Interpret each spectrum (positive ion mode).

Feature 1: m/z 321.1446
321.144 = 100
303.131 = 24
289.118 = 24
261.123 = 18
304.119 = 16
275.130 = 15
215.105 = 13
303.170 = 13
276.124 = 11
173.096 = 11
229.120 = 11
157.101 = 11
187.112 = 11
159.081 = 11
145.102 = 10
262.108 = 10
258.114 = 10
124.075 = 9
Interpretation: Ion C16H21N2O5+, likely [M+H]+ of C16H20N2O5; structure open. (p = 0.85). Eluted at 4.6 min.
Candidates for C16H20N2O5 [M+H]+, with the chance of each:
- 0.19 Eterobarb, CCC1(c2ccccc2)C(=O)N(COC)C(=O)N(COC)C1=O
- 0.10 CC1CCC2C(OC(=O)C23CCN=N3)C(C)(O)C12C=CC(=O)O2
- 0.05 CC1CCC2C(OC(=O)C23CCN=N3)C2(C)OC(=O)C=CC12O
- 0.66 not listed
Assigned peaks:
- m/z 321.144 C16H21N2O5+ (precursor)
- m/z 304.119 C16H18NO5+ loss of NH3
- m/z 289.118 C15H17N2O4+ loss of CH4O
- m/z 276.124 C15H18NO4+ loss of CH3NO
- m/z 262.108 C14H16NO4+ loss of C2H5NO
- m/z 261.123 C14H17N2O3+ loss of C2H4O2
- m/z 258.114 C15H16NO3+ loss of CH5NO2
- m/z 229.120 C10H17N2O4+ loss of C6H4O
- m/z 187.112 C13H15O+ loss of C3H6N2O4
- m/z 173.096 C12H13O+ loss of C4H8N2O4
- m/z 159.081 C11H11O+ loss of C5H10N2O4
- m/z 157.101 C12H13+ loss of C4H8N2O5
- m/z 145.102 C11H13+ loss of C5H8N2O5
- m/z 124.075 C7H10NO+ loss of C9H11NO4

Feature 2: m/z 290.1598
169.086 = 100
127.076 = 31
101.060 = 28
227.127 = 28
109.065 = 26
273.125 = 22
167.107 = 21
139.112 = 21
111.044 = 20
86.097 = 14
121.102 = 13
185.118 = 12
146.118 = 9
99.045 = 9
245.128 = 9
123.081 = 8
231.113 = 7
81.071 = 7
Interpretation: Ion C13H24NO6+, likely [M+NH4]+ of C13H20O6; structure open. (p = 0.88). Eluted at 4.6 min.
Candidates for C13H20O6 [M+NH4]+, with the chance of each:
- 0.05 6,8-dioxotridecanedioic acid, O=C(O)CCCCC(=O)CC(=O)CCCCC(=O)O
- 0.03 CCC1CC(=O)OC(C)CC(=O)OC(C)CC(=O)O1
- 0.03 CC(C)(CC(=O)CC(=O)CC(C)(C)C(=O)O)C(=O)O (in silico)
- 0.89 not listed
Assigned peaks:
- m/z 185.118 C10H17O3+ loss of C3H7NO3
- m/z 169.086 C9H13O3+ loss of C4H11NO3
- m/z 167.107 C10H15O2+ loss of C3H9NO4
- m/z 139.112 C9H15O+ loss of C4H9NO5
- m/z 127.076 C7H11O2+ loss of C6H13NO4
- m/z 111.044 C6H7O2+ loss of C7H17NO4
- m/z 109.065 C7H9O+ loss of C6H15NO5
- m/z 101.060 C5H9O2+ loss of C8H15NO4
- m/z 99.045 C5H7O2+ loss of C8H17NO4
- m/z 81.071 C6H9+

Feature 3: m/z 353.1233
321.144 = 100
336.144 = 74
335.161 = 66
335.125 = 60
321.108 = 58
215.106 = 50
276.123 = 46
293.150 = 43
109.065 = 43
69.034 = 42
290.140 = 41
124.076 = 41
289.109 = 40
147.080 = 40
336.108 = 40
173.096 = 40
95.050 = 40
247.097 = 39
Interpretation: Ion C17H21O8+, likely [M+H]+ of C17H20O8; structure open. Eluted at 4.6 min.

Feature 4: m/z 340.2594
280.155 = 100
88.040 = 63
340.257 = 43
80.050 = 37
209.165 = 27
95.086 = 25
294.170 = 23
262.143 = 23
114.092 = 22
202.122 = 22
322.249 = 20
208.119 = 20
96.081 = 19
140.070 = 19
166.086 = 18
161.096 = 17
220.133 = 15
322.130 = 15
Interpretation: Mass differences fit H2O to 322.249. By mass alone: 114.092 C6H12NO+, 96.081 C6H10N+, 95.086 C7H11+, 88.040 C3H6NO2+, 80.050 C5H6N+. Eluted at 4.5 min.

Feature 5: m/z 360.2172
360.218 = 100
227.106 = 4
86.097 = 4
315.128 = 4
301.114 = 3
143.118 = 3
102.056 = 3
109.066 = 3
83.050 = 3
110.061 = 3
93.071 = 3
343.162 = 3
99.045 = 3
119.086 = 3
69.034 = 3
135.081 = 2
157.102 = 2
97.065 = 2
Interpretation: Ion formula probably C21H30NO4+. This scan alone may not settle the call. (p = 0.77). Eluted at 4.6 min.
Assigned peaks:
- m/z 360.218 C21H30NO4+ (precursor)
- m/z 157.102 C12H13+
- m/z 135.081 C9H11O+
- m/z 119.086 C9H11+
- m/z 110.061 C6H8NO+
- m/z 109.066 C7H9O+
- m/z 102.056 C4H8NO2+
- m/z 99.045 C5H7O2+
- m/z 97.065 C6H9O+
- m/z 93.071 C7H9+
- m/z 86.097 C5H12N+
- m/z 83.050 C5H7O+
- m/z 69.034 C4H5O+

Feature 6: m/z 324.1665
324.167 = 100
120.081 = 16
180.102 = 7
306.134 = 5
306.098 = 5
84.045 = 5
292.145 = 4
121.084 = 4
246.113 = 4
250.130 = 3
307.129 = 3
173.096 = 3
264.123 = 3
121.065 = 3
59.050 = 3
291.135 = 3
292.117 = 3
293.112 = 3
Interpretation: By mass alone: 120.081 C8H10N+, 84.045 C4H6NO+. Commonly read as 120.081 (phenylalanine immonium), 84.045 (glutamate or glutamine fragment), though other structures fit. Eluted at 4.6 min.

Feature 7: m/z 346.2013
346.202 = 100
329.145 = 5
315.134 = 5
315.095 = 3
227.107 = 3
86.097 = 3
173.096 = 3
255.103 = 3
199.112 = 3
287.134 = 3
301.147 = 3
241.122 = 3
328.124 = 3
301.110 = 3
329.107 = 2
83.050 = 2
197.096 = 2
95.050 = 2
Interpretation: Ion formula probably C20H28NO4+. (p = 0.82). Eluted at 4.6 min.
Assigned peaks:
- m/z 346.202 C20H28NO4+ (precursor)
- m/z 241.122 C16H17O2+ loss of C4H11NO2
- m/z 227.107 C15H15O2+ loss of C5H13NO2
- m/z 199.112 C14H15O+ loss of C6H13NO3
- m/z 197.096 C14H13O+ loss of C6H15NO3
- m/z 173.096 C12H13O+ loss of C8H15NO3
- m/z 95.050 C6H7O+
- m/z 83.050 C5H7O+

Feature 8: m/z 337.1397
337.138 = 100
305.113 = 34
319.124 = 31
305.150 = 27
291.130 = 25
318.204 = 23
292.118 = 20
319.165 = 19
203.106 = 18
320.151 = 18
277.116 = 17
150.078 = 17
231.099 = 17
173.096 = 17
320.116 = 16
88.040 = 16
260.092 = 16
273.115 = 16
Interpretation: Ion formula probably C16H21N2O6+. (p = 0.54). Eluted at 4.6 min.
Assigned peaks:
- m/z 337.138 C16H21N2O6+ (precursor)
- m/z 305.113 C15H17N2O5+ loss of CH4O
- m/z 260.092 C14H14NO4+ loss of C2H7NO2
- m/z 173.096 C12H13O+ loss of C4H8N2O5
- m/z 88.040 C3H6NO2+

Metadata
Listed for the study as a whole: Synechococcus, environmental samples
Instrument: Q Exactive
Run details: method: Pos mode, MS2
Dataset: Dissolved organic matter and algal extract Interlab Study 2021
Tags: Marine water, Phytoplankton
MassIVE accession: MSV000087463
